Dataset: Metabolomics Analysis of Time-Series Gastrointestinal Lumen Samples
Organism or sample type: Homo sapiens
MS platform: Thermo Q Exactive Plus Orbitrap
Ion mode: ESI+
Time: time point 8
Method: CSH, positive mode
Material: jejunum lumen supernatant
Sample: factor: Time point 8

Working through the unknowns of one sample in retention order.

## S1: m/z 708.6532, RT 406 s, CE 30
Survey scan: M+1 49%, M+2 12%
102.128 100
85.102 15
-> Tentative composition C44H86NO5+.
Fragment ions: 85.102 C6H13+; 102.128 C6H16N+

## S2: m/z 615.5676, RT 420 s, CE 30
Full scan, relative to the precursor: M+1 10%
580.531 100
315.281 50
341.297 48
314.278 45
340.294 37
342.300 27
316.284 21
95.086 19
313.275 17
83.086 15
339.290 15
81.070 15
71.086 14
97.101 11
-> Neutral losses: H2O + NH3 to 580.531. By mass alone: 97.101 C7H13+, 95.086 C7H11+, 83.086 C6H11+, 81.070 C6H9+, 71.086 C5H11+. No formula scored well. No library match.

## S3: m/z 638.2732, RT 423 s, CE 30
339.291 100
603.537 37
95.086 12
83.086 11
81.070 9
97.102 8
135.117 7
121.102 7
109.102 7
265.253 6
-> By mass alone: 135.117 C10H15+, 121.102 C9H13+, 109.102 C8H13+, 97.102 C7H13+, 95.086 C7H11+, 83.086 C6H11+, 81.070 C6H9+. No formula scored well. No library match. The spectrum may be mixed.

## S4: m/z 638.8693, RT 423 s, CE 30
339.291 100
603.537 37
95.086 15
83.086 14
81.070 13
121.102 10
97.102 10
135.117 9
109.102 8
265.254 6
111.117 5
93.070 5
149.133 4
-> By mass alone: 135.117 C10H15+, 121.102 C9H13+, 109.102 C8H13+, 97.102 C7H13+, 95.086 C7H11+, 83.086 C6H11+, 81.070 C6H9+. No formula scored well. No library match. The spectrum may be mixed.

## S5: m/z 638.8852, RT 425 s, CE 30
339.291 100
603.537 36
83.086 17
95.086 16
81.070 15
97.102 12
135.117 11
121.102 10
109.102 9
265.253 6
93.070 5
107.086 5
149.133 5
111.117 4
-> By mass alone: 135.117 C10H15+, 121.102 C9H13+, 109.102 C8H13+, 107.086 C8H11+, 97.102 C7H13+, 95.086 C7H11+, 93.070 C7H9+, 83.086 C6H11+, 81.070 C6H9+. No formula scored well. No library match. The spectrum may be mixed.

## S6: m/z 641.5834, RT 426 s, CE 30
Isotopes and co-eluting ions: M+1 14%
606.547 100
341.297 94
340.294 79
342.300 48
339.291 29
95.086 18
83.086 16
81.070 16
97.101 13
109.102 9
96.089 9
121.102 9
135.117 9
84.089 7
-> Neutral losses: H2O + NH3 to 606.547. By mass alone: 135.117 C10H15+, 121.102 C9H13+, 109.102 C8H13+, 97.101 C7H13+, 95.086 C7H11+, 83.086 C6H11+, 81.070 C6H9+. No formula scored well. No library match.

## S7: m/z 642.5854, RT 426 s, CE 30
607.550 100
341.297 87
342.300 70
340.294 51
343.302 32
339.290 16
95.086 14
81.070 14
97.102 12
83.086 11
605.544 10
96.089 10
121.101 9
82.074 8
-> By mass alone: 121.101 C9H13+, 97.102 C7H13+, 95.086 C7H11+, 83.086 C6H11+, 81.070 C6H9+. No formula scored well. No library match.

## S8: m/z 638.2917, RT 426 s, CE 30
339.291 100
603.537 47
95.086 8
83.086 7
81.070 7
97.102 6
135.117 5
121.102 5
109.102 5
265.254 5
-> By mass alone: 135.117 C10H15+, 121.102 C9H13+, 109.102 C8H13+, 97.102 C7H13+, 95.086 C7H11+, 83.086 C6H11+, 81.070 C6H9+. No formula scored well. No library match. The spectrum may be mixed.
